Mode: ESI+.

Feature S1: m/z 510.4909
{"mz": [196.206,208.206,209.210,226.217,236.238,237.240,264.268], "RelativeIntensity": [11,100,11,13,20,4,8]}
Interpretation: Likely the lipid Cer 32:1;O2 (C32H63NO3, [M+H]+). Retention 956 s.
Peak assignments: 264.268 C18H34N+ | 236.238 C16H30N+ | 226.217 C14H28NO+ | 208.206 C14H26N+ | 196.206 C13H26N+

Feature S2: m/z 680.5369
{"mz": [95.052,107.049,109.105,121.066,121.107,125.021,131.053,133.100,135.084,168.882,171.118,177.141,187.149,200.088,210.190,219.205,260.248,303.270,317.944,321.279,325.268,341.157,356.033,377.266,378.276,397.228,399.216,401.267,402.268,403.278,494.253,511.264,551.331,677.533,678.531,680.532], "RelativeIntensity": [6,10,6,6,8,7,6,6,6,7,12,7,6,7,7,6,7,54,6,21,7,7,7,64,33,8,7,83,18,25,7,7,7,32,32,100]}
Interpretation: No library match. Formula: undetermined. Small ions: 171.118 C13H15+, 107.049 C7H7O+. Retention 977 s.

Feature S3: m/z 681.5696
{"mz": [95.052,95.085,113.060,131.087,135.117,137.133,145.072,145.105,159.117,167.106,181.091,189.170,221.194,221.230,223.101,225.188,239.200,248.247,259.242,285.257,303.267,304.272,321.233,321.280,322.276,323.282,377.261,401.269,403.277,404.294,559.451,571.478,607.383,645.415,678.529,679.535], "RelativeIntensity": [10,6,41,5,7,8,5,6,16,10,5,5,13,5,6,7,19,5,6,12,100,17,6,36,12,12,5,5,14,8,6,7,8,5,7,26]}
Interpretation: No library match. Formula: undetermined. Small ions: 159.117 C12H15+, 137.133 C10H17+, 135.117 C10H15+, 113.060 C6H9O2+. Retention 979 s.

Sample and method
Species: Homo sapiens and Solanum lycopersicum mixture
Mass spectrometer: maXis
Run details: material: mixture of human serum (NIST SRM 1950), human fecal extracts and tomato seedling extract; serum percent: 0; extract: 70/30 methanol/water, SPE Oasis HLB
Study: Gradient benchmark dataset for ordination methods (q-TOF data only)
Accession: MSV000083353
